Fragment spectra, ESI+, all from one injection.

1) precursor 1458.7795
LARGE, 25-100%:
95.0491 [C6H7O+], 463.2845 [C30H39O4+], 481.2950 [C30H41O5+], 607.3266, 625.3372, 643.3467
SMALL, 0-25%:
97.0647 [C6H9O+], 111.0804 [C7H11O+], 123.0805 [C8H11O+], 135.0802 [C9H11O+], 149.0962 [C10H13O+], 161.0961 [C11H13O+], 175.1120 [C12H15O+], 189.1275 [C13H17O+], 241.1584 [C17H21O+], 325.2158 [C22H29O2+], 445.2752 [C30H37O3+], 499.3038 [C30H43O6+]
Tentatively Cucurbitacin B 2-O-beta-D-glucoside, CC(=O)OC(C)(C)C=CC(=O)C(C)(O)C1C(O)CC2(C)C3CC=C4C(CC(OC5OC(CO)C(O)C(O)C5O)C(=O)C4(C)C)C3(C)C(=O)CC12C or a related isomer (C38H56O13, [2M+NH4]+). Another ion of the same compound would help confirm this. (p = 0.56). RT 209 s.

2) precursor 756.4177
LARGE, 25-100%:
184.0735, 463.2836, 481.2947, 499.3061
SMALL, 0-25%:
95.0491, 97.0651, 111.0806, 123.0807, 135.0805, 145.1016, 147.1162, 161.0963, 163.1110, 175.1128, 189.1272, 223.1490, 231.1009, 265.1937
Likely formula C38H58O14 ([M+NH4]+, ion C38H62NO14+). RT 211 s.

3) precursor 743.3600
LARGE, 25-100%:
683.3405 [C36H52NaO11+ (loss of C2H4O2)], 743.3616 [C38H56NaO13+ (precursor)]
SMALL, 0-25%:
104.0716, 351.1412 [C16H24NaO7+], 356.2886, 589.8328
Tentative composition C38H56NaO13+. (p = 0.51). RT 216 s.

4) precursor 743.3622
LARGE, 25-100%:
683.3402 [C36H52NaO11+ (loss of C2H4O2)], 743.3621 [C38H56NaO13+ (precursor)]
SMALL, 0-25%:
123.9282, 351.1417 [C16H24NaO7+], 389.8827, 430.8848, 570.8162, 647.8549, 649.2284
Likely Cucurbitacin B 2-O-beta-D-glucoside, CC(=O)OC(C)(C)C=CC(=O)C(C)(O)C1C(O)CC2(C)C3CC=C4C(CC(OC5OC(CO)C(O)C(O)C5O)C(=O)C4(C)C)C3(C)C(=O)CC12C or a close isomer (C38H56O13, [M+Na]+). (p = 0.78). RT 217 s.
Possible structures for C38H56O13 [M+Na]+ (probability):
  Cucurbitacin B 2-O-beta-D-glucoside, CC(=O)OC(C)(C)C=CC(=O)C(C)(O)C1C(O)CC2(C)C3CC=C4C(CC(OC5OC(CO)C(O)C(O)C5O)C(=O)C4(C)C)C3(C)C(=O)CC12C 0.17
  CC(=O)OC1CC2(C)C3CC=C4C(CC(OC5OC(CO)C(O)C(O)C5O)C(=O)C4(C)C)C3(C)C(=O)CC2(C)C1C(C)(O)C(=O)C=CC(C)(C)O (in silico) 0.03
  CC(=O)OC(C)(C)C=CC(=O)C(C)(O)C1C(OC2OC(CO)C(O)C(O)C2O)CC2(C)C3CC=C4C(CC(O)C(=O)C4(C)C)C3(C)C(=O)CC12C 0.03
  not listed 0.77

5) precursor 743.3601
LARGE, 25-100%:
683.3406 [C36H52NaO11+ (loss of C2H4O2)], 743.3598 [C38H56NaO13+ (precursor)]
SMALL, 0-25%:
351.1421 [C16H24NaO7+]
Likely formula C38H56O13 ([M+Na]+, ion C38H56NaO13+). Class: Steroids and steroid derivatives. (p = 0.92). RT 219 s.
Possible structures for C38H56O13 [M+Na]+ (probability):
  Cucurbitacin B 2-O-beta-D-glucoside, CC(=O)OC(C)(C)C=CC(=O)C(C)(O)C1C(O)CC2(C)C3CC=C4C(CC(OC5OC(CO)C(O)C(O)C5O)C(=O)C4(C)C)C3(C)C(=O)CC12C 0.16
  not listed 0.84

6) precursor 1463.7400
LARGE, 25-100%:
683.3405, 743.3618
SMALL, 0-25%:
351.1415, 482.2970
Tentative composition C76H112NaO26+. Much of the strong signal is not assigned to this ion. RT 223 s.

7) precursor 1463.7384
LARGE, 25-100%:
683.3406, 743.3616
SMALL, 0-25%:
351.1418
Tentative composition C76H112NaO26+. Much of the strong signal is not assigned to this ion. RT 223 s.

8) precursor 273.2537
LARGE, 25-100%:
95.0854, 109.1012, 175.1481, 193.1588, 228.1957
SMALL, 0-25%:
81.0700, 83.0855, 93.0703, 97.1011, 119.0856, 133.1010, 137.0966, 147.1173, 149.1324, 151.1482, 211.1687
Tentative formulas, best first: C15H33N2O2+ (score 0.33, explains 68%). Precursor loses C2H7N to 228.1957. Low-mass fragments fit 151.1482 C11H19+, 109.1012 C8H13+, 97.1011 C7H13+, 95.0854 C7H11+, 83.0855 C6H11+, 81.0700 C6H9+. RT 236 s.

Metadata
Organism: Cucumis melo
MS platform: Q Exactive
Material: root, middle section
Treatment: Bacillus velezensis FZB42
Time: 5 days
Title: bacterized roots
MassIVE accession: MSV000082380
